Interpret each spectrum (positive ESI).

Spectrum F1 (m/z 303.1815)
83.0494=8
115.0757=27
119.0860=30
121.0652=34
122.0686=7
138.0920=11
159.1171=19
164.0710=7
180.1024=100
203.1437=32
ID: Formula candidates: C16H23N4O2+ (90% of fragment height). By mass alone: 159.1171 C12H15+, 138.0920 C8H12NO+, 115.0757 C6H11O2+, 83.0494 C5H7O+. Eluted at 170 s.

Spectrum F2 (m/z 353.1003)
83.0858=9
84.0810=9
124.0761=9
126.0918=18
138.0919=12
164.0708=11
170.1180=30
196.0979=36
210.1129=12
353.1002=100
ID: By mass alone: 170.1180 C9H16NO2+, 138.0919 C8H12NO+, 126.0918 C7H12NO+, 124.0761 C7H10NO+, 84.0810 C5H10N+, 83.0858 C6H11+. Eluted at 186 s.

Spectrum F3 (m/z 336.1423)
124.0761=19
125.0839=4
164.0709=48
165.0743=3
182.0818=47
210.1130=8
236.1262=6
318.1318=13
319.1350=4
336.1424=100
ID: Likely formula C15H23NO6 ([M+Na]+, ion C15H23NNaO6+). A better scan would help confirm this. Eluted at 185 s.
Fragment ions: 124.0761 C7H10NO+; 164.0709 C9H10NO2+; 182.0818 C9H12NO3+; 210.1130 C11H16NO3+; 236.1262 C11H19NNaO3+; 318.1318 C15H21NNaO5+; 336.1424 C15H23NNaO6+ (precursor)

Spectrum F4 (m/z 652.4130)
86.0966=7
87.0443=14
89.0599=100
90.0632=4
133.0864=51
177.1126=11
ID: Best ion formula, uncertain: C28H62NO15+. Eluted at 171 s.
Fragment ions: 87.0443 C4H7O2+; 89.0599 C4H9O2+; 133.0864 C6H13O3+; 177.1126 C8H17O4+

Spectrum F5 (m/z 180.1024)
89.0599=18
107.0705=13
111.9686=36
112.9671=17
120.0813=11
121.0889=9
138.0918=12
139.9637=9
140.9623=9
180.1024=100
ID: Likely formula C10H13NO2 ([M+H]+, ion C10H14NO2+). Eluted at 180 s.

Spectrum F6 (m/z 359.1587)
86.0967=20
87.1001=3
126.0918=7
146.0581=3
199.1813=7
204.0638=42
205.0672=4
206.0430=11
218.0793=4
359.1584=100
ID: Likely formula C17H24N2O5 ([M+Na]+, ion C17H24N2NaO5+). Eluted at 176 s.
Fragment ions: 86.0967 C5H12N+; 126.0918 C7H12NO+; 146.0581 C7H9NNaO+; 204.0638 C9H11NNaO3+; 206.0430 C8H9NNaO4+; 218.0793 C10H13NNaO3+; 359.1584 C17H24N2NaO5+ (precursor)

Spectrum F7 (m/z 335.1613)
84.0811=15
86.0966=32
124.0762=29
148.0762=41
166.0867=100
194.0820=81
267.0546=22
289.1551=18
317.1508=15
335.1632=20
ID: Likely formula C17H22N2O5 ([M+H]+, ion C17H23N2O5+). Eluted at 164 s.
Fragment ions: 84.0811 C5H10N+; 86.0966 C5H12N+; 124.0762 C7H10NO+; 148.0762 C9H10NO+; 166.0867 C9H12NO2+; 194.0820 C10H12NO3+; 289.1551 C16H21N2O3+; 317.1508 C17H21N2O4+; 335.1632 C17H23N2O5+ (precursor)

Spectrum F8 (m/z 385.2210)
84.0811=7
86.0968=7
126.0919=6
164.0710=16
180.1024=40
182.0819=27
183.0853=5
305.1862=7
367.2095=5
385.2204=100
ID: By mass alone: 126.0919 C7H12NO+, 86.0968 C5H12N+, 84.0811 C5H10N+. Eluted at 183 s.

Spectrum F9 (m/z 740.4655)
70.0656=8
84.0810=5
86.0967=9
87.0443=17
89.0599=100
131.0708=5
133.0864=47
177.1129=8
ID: [M+NH4]+ of C32H66O17, probably HO-PEG16-OH, OCCOCCOCCOCCOCCOCCOCCOCCOCCOCCOCCOCCOCCOCCOCCOCCO. Eluted at 177 s.
Possible structures for C32H66O17 [M+NH4]+ (probability): HO-PEG16-OH, OCCOCCOCCOCCOCCOCCOCCOCCOCCOCCOCCOCCOCCOCCOCCOCCO: 0.82; not listed: 0.18
Fragment ions: 87.0443 C4H7O2+; 89.0599 C4H9O2+ (piece *CCOCCO); 131.0708 C6H11O3+; 133.0864 C6H13O3+ (piece *CCOCCOCCO); 177.1129 C8H17O4+ (piece *CCOCCOCCOCCO)

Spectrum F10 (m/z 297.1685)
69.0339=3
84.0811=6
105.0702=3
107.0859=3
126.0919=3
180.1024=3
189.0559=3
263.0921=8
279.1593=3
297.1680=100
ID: Precursor loses H2O to 279.1593. By mass alone: 126.0919 C7H12NO+, 107.0859 C8H11+, 105.0702 C8H9+, 84.0811 C5H10N+, 69.0339 C4H5O+. Eluted at 180 s.

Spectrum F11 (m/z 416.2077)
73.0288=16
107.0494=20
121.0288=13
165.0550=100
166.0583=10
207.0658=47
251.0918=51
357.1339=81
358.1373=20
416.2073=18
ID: Best ion formula, uncertain: C23H30NO6+. Eluted at 184 s.
Fragment ions: 73.0288 C3H5O2+; 107.0494 C7H7O+; 121.0288 C7H5O2+; 165.0550 C9H9O3+; 207.0658 C11H11O4+; 251.0918 C13H15O5+; 357.1339 C20H21O6+; 416.2073 C23H30NO6+ (precursor)

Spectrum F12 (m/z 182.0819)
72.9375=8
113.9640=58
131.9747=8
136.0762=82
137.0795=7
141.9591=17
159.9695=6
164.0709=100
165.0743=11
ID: Likely formula C9H11NO3 ([M+H]+, ion C9H12NO3+). Eluted at 174 s.
Fragment ions: 136.0762 C8H10NO+; 164.0709 C9H10NO2+

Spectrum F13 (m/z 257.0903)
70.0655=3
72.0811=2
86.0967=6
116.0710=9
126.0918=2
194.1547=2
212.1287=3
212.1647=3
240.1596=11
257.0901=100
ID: Precursor loses C2H8NO4P to 116.0710. By mass alone: 126.0918 C7H12NO+, 116.0710 C5H10NO2+, 86.0967 C5H12N+, 72.0811 C4H10N+, 70.0655 C4H8N+. Eluted at 166 s.

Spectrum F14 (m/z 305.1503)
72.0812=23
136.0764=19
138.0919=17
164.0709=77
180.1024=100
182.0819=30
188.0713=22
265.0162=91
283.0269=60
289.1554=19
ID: By mass alone: 138.0919 C8H12NO+, 136.0764 C8H10NO+, 72.0812 C4H10N+. Eluted at 163 s.

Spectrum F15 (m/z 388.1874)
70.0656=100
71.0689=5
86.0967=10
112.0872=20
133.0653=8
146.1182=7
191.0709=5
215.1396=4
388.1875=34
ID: Formula candidates: C20H26N3O5+ (92% of fragment height). Top candidate: [M+H]+ of C20H25N3O5. Under C20H26N3O5+: main product ions: 215.1396 C10H19N2O3+, 191.0709 C11H11O3+, 146.1182 C7H16NO2+, 133.0653 C9H9O+, 112.0872 C5H10N3+, 86.0967 C5H12N+, 70.0656 C4H8N+. Eluted at 184 s.

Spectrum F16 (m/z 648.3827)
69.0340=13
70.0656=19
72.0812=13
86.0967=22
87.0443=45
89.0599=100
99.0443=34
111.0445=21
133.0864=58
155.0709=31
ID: Best ion formula, uncertain: C28H58NO15+. Eluted at 166 s.
Fragment ions: 69.0340 C4H5O+; 87.0443 C4H7O2+; 89.0599 C4H9O2+; 99.0443 C5H7O2+; 111.0445 C6H7O2+; 133.0864 C6H13O3+; 155.0709 C8H11O3+

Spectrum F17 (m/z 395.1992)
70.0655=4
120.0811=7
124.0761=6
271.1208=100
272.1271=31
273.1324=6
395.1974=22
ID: Best ion formula, uncertain: C23H27N2O4+. Eluted at 177 s.
Fragment ions: 70.0655 C4H8N+; 120.0811 C8H10N+; 124.0761 C7H10NO+; 271.1208 C16H17NO3+•; 395.1974 C23H27N2O4+ (precursor)

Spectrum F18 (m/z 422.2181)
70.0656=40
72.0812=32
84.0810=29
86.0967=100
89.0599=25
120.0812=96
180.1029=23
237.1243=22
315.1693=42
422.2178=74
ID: By mass alone: 120.0812 C8H10N+, 89.0599 C4H9O2+, 86.0967 C5H12N+, 84.0810 C5H10N+, 72.0812 C4H10N+, 70.0656 C4H8N+. Eluted at 167 s.

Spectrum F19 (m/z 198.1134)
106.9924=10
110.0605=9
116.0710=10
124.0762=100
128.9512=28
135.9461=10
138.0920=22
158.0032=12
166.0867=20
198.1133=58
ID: Likely formula C10H15NO3 ([M+H]+, ion C10H16NO3+). Eluted at 173 s.
Possible structures for C10H15NO3 [M+H]+ (probability): 2-Carbomethoxytropinone, COC(=O)C1C(=O)CC2CCC1N2C: 0.08; (4-ethyl-1-methyl-5-oxo-2H-pyrrol-2-yl) propanoate, CCC(=O)OC1C=C(CC)C(=O)N1C: 0.03; not listed: 0.89
Fragment ions: 110.0605 C6H8NO+; 116.0710 C5H10NO2+; 124.0762 C7H10NO+; 138.0920 C8H12NO+; 166.0867 C9H12NO2+; 198.1133 C10H16NO3+ (precursor)

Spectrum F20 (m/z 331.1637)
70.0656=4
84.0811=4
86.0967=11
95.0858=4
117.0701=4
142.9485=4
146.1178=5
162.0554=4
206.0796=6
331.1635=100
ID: By mass alone: 146.1178 C7H16NO2+, 117.0701 C9H9+, 95.0858 C7H11+, 86.0967 C5H12N+, 84.0811 C5H10N+, 70.0656 C4H8N+. Eluted at 182 s.

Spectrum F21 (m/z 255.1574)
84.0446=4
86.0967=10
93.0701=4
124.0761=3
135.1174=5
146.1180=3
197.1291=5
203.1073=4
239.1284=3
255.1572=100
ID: By mass alone: 146.1180 C7H16NO2+, 93.0701 C7H9+, 86.0967 C5H12N+. Eluted at 170 s.

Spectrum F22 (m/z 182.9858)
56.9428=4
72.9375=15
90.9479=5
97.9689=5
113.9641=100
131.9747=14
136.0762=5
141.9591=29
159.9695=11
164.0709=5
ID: Likely inorganic or metal-containing ion. Eluted at 177 s.

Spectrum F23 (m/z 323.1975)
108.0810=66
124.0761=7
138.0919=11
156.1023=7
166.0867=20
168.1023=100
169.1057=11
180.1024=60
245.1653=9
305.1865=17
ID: Best ion formula, uncertain: C17H27N2O4+. Eluted at 184 s.
Fragment ions: 108.0810 C7H10N+; 124.0761 C7H10NO+; 138.0919 C8H12NO+; 156.1023 C8H14NO2+; 166.0867 C9H12NO2+; 168.1023 C9H14NO2+; 180.1024 C10H14NO2+; 245.1653 C15H21N2O+; 305.1865 C17H25N2O3+

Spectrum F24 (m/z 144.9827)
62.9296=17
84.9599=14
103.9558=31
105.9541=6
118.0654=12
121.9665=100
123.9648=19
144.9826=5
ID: Likely inorganic or metal-containing ion. Eluted at 178 s.

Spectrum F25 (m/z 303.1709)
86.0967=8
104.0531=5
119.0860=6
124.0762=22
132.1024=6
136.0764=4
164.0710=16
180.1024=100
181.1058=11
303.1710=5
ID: Best ion formula, uncertain: C17H23N2O3+. Eluted at 175 s.
Fragment ions: 86.0967 C5H12N+; 119.0860 C9H11+; 124.0762 C7H10NO+; 132.1024 C6H14NO2+; 136.0764 C8H10NO+; 164.0710 C9H10NO2+; 180.1024 C10H14NO2+; 303.1710 C17H23N2O3+ (precursor)

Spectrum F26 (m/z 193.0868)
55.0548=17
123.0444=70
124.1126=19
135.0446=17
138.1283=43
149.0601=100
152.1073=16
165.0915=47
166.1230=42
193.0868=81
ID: Precursor loses CO to 165.0915. By mass alone: 123.0444 C7H7O2+, 55.0548 C4H7+. Eluted at 165 s.

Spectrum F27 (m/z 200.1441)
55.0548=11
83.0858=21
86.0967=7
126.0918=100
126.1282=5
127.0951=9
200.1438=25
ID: By mass alone: 55.0548 C4H7+. Eluted at 184 s.

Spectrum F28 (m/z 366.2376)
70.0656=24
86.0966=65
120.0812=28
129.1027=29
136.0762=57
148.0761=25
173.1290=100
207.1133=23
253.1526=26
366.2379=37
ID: By mass alone: 173.1290 C8H17N2O2+, 136.0762 C8H10NO+, 129.1027 C6H13N2O+, 120.0812 C8H10N+, 86.0966 C5H12N+, 70.0656 C4H8N+. Eluted at 166 s.

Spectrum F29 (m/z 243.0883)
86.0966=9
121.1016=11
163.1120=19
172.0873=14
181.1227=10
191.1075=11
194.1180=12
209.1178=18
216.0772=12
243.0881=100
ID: Precursor loses HCN to 216.0772. By mass alone: 172.0873 C10H10N3+, 163.1120 C11H15O+, 121.1016 C9H13+, 86.0966 C5H12N+. Eluted at 182 s.

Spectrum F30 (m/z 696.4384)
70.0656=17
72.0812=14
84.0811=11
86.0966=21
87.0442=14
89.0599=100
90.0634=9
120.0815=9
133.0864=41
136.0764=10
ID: Best ion formula, uncertain: C30H66NO16+. Eluted at 175 s.
Fragment ions: 87.0442 C4H7O2+; 89.0599 C4H9O2+; 133.0864 C6H13O3+

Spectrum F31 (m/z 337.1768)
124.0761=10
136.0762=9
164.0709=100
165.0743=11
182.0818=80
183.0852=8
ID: Likely formula C17H24N2O5 ([M+H]+, ion C17H25N2O5+). This ion alone may not settle the call. Eluted at 176 s.
Fragment ions: 124.0761 C7H10NO+; 136.0762 C8H10NO+; 164.0709 C9H10NO2+; 182.0818 C9H12NO3+

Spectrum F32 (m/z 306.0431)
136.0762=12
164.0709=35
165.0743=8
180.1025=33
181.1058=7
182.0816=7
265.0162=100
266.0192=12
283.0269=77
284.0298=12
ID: By mass alone: 136.0762 C8H10NO+. Eluted at 165 s.

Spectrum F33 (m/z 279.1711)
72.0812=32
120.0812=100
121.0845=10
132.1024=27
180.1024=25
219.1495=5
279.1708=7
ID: Likely formula C15H22N2O3 ([M+H]+, ion C15H23N2O3+). Likely class: Carboxylic acids and derivatives. Eluted at 168 s.
Possible structures for C15H22N2O3 [M+H]+ (probability): COC(=O)C(Cc1ccccc1)NC(=O)C(N)C(C)C: 0.20; not listed: 0.80
Fragment ions: 72.0812 C4H10N+; 120.0812 C8H10N+; 132.1024 C6H14NO2+; 180.1024 C10H14NO2+; 219.1495 C13H19N2O+; 279.1708 C15H23N2O3+ (precursor)

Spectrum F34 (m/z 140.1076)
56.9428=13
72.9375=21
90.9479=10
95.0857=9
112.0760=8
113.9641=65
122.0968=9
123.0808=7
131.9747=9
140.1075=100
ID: Best ion formula, uncertain: C8H14NO+. This ion alone may not settle the call. Much of the strong signal is not assigned to this ion. Eluted at 167 s.

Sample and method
Mass spectrometer: maXis II
Run details: run type: standard
Study: Foodomics - Workshop Dataset
Tags: Foodomics
